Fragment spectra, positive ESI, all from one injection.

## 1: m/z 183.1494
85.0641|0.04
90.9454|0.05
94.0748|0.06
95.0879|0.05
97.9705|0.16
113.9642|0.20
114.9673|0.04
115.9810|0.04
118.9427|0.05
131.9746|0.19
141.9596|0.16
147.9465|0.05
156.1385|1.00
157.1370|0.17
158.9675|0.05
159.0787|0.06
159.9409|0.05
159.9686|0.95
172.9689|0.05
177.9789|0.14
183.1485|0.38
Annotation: Likely formula C10H18N2O ([M+H]+, ion C10H19N2O+). Much of the strong signal is not assigned to this ion. tR 111 s.

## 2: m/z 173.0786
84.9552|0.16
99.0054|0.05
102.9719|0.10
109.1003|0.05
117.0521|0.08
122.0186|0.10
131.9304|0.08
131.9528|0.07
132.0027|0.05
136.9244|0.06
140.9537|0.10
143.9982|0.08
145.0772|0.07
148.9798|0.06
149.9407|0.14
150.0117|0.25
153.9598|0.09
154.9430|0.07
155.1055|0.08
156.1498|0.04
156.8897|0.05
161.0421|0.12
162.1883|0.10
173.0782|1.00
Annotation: Ion formula probably C6H14NaO4+. The call may need more than this one scan. Much of the strong signal is not assigned to this ion. tR 111 s.

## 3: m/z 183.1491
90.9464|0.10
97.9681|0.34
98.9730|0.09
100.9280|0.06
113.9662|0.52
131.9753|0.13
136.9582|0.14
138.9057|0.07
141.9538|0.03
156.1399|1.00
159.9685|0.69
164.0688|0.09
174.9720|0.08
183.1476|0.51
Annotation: The ion is C10H19N2O+. A better scan would help confirm this. Much of the strong signal is not assigned to this ion. tR 112 s.

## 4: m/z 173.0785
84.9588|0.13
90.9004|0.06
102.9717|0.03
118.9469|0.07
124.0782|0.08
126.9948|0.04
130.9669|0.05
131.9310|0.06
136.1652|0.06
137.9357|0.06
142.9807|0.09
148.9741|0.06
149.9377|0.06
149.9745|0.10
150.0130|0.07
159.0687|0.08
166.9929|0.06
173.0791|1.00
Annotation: Ion formula probably C6H14NaO4+. Another ion of the same compound would help confirm this. tR 113 s.

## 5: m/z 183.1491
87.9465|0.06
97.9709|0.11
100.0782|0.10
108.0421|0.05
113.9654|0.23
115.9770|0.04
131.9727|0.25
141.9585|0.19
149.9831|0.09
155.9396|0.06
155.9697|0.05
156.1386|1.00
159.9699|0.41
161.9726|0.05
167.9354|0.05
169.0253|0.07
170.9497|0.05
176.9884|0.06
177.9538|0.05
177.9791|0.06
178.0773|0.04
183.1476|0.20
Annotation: Likely formula C10H18N2O ([M+H]+, ion C10H19N2O+). Much of the strong signal is not assigned to this ion. tR 113 s.

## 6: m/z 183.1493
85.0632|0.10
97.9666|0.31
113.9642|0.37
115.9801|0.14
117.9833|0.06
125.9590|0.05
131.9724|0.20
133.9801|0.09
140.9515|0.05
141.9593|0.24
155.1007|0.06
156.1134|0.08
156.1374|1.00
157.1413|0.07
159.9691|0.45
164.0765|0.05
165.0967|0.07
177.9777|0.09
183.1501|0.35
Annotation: Likely formula C10H18N2O ([M+H]+, ion C10H19N2O+). Much of the strong signal is not assigned to this ion. tR 114 s.

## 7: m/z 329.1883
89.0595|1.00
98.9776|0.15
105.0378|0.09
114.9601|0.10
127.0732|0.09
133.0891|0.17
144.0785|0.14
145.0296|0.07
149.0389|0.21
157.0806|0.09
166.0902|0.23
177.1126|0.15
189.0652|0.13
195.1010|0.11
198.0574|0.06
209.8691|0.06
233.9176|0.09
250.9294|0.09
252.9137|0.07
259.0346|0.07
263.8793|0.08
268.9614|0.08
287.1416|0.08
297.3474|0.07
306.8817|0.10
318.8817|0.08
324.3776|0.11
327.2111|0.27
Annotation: Ion formula probably C19H25N2O3+. A better scan would help confirm this. Estimated probability 0.73. tR 116 s.
Annotated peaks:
- m/z 195.1010 C11H15O3+ (loss of C8H10N2)
- m/z 189.0652 C10H9N2O2+ (loss of C9H16O)
- m/z 133.0891 C9H11N+•

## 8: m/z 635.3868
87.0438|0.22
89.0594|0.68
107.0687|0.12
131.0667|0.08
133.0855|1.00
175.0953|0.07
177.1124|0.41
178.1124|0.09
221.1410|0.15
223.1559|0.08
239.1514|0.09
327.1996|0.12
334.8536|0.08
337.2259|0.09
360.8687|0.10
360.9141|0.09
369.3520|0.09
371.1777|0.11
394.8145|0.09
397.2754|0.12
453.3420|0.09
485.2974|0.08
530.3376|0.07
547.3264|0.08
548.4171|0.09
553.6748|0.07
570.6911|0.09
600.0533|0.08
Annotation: [M+H]+ of C28H58O15, probably HO-PEG14-OH, OCCOCCOCCOCCOCCOCCOCCOCCOCCOCCOCCOCCOCCOCCO. Likely class: Organooxygen compounds. Estimated probability 0.85. tR 117 s.
Structure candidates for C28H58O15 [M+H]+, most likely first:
- HO-PEG14-OH, OCCOCCOCCOCCOCCOCCOCCOCCOCCOCCOCCOCCOCCOCCO: 85%
- other: 15%
Annotated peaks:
- m/z 485.2974 C22H45O11+ (loss of C6H14O4)
- m/z 453.3420 C23H49O8+ (loss of C5H10O7)
- m/z 327.1996 C14H31O8+
- m/z 177.1124 C8H17O4+
- m/z 175.0953 C8H15O4+
- m/z 133.0855 C6H13O3+
- m/z 89.0594 C4H9O2+
- m/z 87.0438 C4H7O2+

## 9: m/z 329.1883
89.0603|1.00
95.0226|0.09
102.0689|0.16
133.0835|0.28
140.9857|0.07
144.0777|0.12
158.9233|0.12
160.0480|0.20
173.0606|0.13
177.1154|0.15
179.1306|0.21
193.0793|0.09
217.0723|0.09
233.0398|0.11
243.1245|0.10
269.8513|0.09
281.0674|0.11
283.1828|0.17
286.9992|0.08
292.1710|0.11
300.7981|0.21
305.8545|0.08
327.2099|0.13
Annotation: Ion formula probably C19H25N2O3+. A better scan would help confirm this. Estimated probability 0.73. tR 117 s.
Annotated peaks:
- m/z 243.1245 C15H17NO2+•
- m/z 179.1306 C11H17NO+•
- m/z 177.1154 C11H15NO+•
- m/z 173.0606 C11H9O2+ (loss of C8H16N2O)

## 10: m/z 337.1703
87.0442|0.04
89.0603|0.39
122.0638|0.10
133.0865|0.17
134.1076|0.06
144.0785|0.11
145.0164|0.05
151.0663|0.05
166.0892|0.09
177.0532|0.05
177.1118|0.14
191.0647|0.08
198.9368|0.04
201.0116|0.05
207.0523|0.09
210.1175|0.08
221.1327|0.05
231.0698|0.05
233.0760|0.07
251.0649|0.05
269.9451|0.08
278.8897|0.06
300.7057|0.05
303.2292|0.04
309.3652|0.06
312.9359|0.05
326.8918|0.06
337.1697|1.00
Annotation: Formula: undetermined. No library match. tR 118 s.

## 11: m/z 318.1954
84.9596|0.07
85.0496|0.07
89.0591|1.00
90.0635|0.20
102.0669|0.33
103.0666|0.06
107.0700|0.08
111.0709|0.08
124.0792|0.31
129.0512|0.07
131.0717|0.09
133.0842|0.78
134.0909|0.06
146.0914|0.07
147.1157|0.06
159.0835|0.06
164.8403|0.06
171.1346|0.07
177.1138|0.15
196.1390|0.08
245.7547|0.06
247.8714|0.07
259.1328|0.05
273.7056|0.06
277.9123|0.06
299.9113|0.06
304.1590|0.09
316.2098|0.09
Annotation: Formula: undetermined. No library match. tR 119 s.

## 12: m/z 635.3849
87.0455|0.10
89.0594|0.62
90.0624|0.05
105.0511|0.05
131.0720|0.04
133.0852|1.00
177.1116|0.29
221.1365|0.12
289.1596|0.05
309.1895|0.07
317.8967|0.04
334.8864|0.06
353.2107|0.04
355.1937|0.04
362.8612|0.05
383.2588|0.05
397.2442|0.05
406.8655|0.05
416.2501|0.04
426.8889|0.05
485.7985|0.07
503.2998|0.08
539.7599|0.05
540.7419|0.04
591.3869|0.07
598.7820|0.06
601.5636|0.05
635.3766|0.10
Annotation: [M+H]+ of C28H58O15, probably HO-PEG14-OH, OCCOCCOCCOCCOCCOCCOCCOCCOCCOCCOCCOCCOCCOCCO. Likely class: Organooxygen compounds. A better scan would help confirm this. Estimated probability 0.77. tR 119 s.
Structure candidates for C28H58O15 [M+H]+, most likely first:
- HO-PEG14-OH, OCCOCCOCCOCCOCCOCCOCCOCCOCCOCCOCCOCCOCCOCCO: 77%
- other: 23%
Annotated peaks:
- m/z 397.2442 C18H37O9+
- m/z 309.1895 C14H29O7+
- m/z 289.1596 C21H21O+
- m/z 177.1116 C8H17O4+
- m/z 133.0852 C6H13O3+
- m/z 89.0594 C4H9O2+

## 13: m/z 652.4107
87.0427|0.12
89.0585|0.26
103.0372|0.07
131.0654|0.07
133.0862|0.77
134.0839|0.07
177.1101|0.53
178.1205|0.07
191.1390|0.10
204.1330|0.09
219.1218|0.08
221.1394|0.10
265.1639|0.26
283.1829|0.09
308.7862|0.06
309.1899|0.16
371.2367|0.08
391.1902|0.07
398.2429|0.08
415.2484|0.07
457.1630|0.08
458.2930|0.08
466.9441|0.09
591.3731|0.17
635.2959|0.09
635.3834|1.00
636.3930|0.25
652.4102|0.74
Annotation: [M+NH4]+ of C28H58O15, probably HO-PEG14-OH, OCCOCCOCCOCCOCCOCCOCCOCCOCCOCCOCCOCCOCCOCCO. Likely class: Organooxygen compounds. Estimated probability 0.85. tR 119 s.
Structure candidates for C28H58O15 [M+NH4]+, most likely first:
- HO-PEG14-OH, OCCOCCOCCOCCOCCOCCOCCOCCOCCOCCOCCOCCOCCOCCO: 85%
- other: 15%
Annotated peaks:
- m/z 652.4102 C28H62NO15+ precursor
- m/z 635.3834 C28H59O15+ (loss of NH3)
- m/z 458.2930 C20H44NO10+ (loss of C8H18O5)
- m/z 309.1899 C14H29O7+
- m/z 265.1639 C12H25O6+
- m/z 221.1394 C10H21O5+
- m/z 219.1218 C10H19O5+
- m/z 133.0862 C6H13O3+

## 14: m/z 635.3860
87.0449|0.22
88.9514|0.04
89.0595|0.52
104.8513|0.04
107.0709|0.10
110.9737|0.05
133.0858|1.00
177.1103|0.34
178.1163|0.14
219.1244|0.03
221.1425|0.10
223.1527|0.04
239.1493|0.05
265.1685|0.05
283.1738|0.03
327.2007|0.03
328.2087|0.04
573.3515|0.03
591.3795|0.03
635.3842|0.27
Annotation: Tentatively HO-PEG14-OH, OCCOCCOCCOCCOCCOCCOCCOCCOCCOCCOCCOCCOCCOCCO (C28H58O15, [M+H]+). Likely class: Organooxygen compounds. Estimated probability 0.65. tR 120 s.
Structure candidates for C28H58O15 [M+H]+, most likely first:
- HO-PEG14-OH, OCCOCCOCCOCCOCCOCCOCCOCCOCCOCCOCCOCCOCCOCCO: 65%
- other: 35%
Annotated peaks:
- m/z 635.3842 C28H59O15+ precursor
- m/z 239.1493 C10H23O6+
- m/z 223.1527 C10H23O5+
- m/z 133.0858 C6H13O3+
- m/z 107.0709 C4H11O3+
- m/z 89.0595 C4H9O2+
- m/z 87.0449 C4H7O2+

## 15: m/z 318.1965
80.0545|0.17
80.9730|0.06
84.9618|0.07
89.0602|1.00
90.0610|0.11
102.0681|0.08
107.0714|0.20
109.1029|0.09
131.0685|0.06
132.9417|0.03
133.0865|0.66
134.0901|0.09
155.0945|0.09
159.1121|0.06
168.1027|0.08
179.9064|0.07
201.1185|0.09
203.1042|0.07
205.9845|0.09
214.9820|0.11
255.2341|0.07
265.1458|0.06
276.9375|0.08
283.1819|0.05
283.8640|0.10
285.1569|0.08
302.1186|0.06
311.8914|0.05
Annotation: Formula: undetermined. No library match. tR 122 s.

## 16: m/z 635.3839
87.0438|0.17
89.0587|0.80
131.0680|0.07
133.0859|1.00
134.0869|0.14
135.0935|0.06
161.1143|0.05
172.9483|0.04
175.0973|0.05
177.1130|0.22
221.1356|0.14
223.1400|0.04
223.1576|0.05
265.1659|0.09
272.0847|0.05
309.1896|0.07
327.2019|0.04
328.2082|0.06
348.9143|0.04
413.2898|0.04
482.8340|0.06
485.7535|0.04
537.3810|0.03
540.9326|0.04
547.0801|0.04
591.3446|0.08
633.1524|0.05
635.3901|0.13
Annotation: Tentatively HO-PEG14-OH, OCCOCCOCCOCCOCCOCCOCCOCCOCCOCCOCCOCCOCCOCCO (C28H58O15, [M+H]+). Likely class: Organooxygen compounds. Estimated probability 0.64. tR 122 s.
Structure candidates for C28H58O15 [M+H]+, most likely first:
- HO-PEG14-OH, OCCOCCOCCOCCOCCOCCOCCOCCOCCOCCOCCOCCOCCOCCO: 64%
- other: 36%
Annotated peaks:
- m/z 635.3901 C28H59O15+ precursor
- m/z 309.1896 C14H29O7+
- m/z 265.1659 C12H25O6+
- m/z 177.1130 C8H17O4+
- m/z 175.0973 C8H15O4+
- m/z 133.0859 C6H13O3+
- m/z 89.0587 C4H9O2+
- m/z 87.0438 C4H7O2+

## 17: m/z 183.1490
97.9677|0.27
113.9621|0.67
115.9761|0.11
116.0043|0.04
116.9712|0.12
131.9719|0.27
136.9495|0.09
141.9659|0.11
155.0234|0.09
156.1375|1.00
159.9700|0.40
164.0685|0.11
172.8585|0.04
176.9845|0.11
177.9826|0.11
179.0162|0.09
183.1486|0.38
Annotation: Likely formula C10H18N2O ([M+H]+, ion C10H19N2O+). Much of the strong signal is not assigned to this ion. tR 123 s.

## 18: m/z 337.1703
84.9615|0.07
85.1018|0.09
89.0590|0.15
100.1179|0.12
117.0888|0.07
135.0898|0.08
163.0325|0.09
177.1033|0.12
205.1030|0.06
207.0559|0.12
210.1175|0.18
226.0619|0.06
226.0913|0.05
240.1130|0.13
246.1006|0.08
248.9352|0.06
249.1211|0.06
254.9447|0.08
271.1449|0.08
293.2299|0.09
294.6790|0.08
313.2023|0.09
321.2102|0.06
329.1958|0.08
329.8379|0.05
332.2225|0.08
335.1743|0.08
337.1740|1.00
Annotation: Formula: undetermined. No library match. tR 124 s.

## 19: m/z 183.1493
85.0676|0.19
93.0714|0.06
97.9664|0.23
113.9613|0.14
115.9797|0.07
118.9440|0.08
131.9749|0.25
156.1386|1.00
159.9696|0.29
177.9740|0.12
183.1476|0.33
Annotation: Likely formula C10H18N2O ([M+H]+, ion C10H19N2O+). tR 128 s.

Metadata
Organism or sample type: Homo sapiens
Instrument: maXis
Study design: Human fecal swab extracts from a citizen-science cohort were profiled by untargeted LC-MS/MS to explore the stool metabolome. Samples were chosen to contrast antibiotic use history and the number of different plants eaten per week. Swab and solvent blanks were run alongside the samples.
Extract: 90% ethanol
Material: feces (swab extract)
Data set: AMG 500 09202016
Tags: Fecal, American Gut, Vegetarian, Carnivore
